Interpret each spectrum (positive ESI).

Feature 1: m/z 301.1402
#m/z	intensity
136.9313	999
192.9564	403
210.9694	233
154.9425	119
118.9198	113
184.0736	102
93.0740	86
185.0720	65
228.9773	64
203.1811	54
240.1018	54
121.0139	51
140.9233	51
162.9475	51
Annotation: Composition C16H22NaO4+; not identified further. Another ion of the same compound would help confirm this. Some main peaks are unassigned, so the spectrum may be mixed. Eluted at 7.2 min.

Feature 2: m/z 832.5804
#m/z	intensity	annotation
184.0724	999
832.5811	435	C46H84NNaO8P+ (precursor)
146.9816	371	C2H5NaO4P+
773.5063	256	C43H75NaO8P+ (C3H9N lost)
649.5132	204
650.5200	123
86.0948	102	C5H12N+
774.5118	87
627.5356	53
185.0768	46
775.5211	43	C43H77NaO8P+ (C3H7N lost)
647.4985	42
Annotation: Tentative composition C46H84NNaO8P+. Class: Glycerophospholipids. Eluted at 8.6 min.

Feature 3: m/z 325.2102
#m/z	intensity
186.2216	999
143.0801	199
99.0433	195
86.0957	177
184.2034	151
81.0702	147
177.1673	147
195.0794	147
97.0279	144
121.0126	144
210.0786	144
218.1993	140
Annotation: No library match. Formula candidates: C17H29N2O4+ (score 0.28, explains 64%). Eluted at 8.6 min.

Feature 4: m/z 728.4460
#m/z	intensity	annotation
184.0730	999
545.3788	207
728.4455	180	C36H68NNaO10P+ (precursor)
669.3784	147
670.3787	96
546.3884	85
185.0773	66
267.1610	53
671.3851	52	C33H61NaO10P+ (C3H7N lost)
667.4893	52
86.0974	49
591.5428	44
589.5571	41
Annotation: Tentative composition C36H68NNaO10P+. This scan alone may not settle the call. Eluted at 8.0 min.

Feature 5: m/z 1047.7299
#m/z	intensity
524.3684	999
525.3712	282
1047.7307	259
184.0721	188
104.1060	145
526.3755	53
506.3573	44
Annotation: Composition C52H109N2O14P2+; not identified further. Some main peaks are unassigned, so the spectrum may be mixed. Eluted at 7.4 min.

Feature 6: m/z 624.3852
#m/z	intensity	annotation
184.0723	999
622.0288	687
483.3677	610	C28H51O6+
484.3710	306	C24H55NO6P+
546.3519	182	C28H53NO7P+ (C2H6O3 lost)
525.8935	151
487.2816	131
227.1298	129	C15H17NO+•
185.0753	119
477.9877	116
104.1075	92	C5H14NO+
171.1017	79	C9H15O3+
157.0227	75
544.1844	74
Annotation: Tentative composition C30H59NO10P+. Class: Glycerophospholipids. Eluted at 7.3 min.

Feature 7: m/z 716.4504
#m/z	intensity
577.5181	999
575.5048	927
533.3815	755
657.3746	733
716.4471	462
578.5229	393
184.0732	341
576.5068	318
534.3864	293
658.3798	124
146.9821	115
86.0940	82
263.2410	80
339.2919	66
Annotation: Tentative composition C35H68NNaO10P+. Eluted at 8.2 min.

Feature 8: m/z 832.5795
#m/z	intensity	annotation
184.0734	999
832.5803	379	C46H84NNaO8P+ (precursor)
146.9821	185	C2H5NaO4P+
649.5207	180	C43H69O4+
650.5206	96
774.5142	95
773.5122	85
86.0972	72	C5H12N+
830.5535	45
775.5132	41
Annotation: Tentative composition C46H84NNaO8P+. Class: Glycerophospholipids. Eluted at 8.0 min.

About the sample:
Instrument: impact
Medium: ASMDM artificial sputum medium
Run type: medium control
Setting: static 24-well plate, 37 C
Time: 72 h
Dataset: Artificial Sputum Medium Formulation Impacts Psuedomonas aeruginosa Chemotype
Keywords: artificial sputum medium, ASM, Biofilm
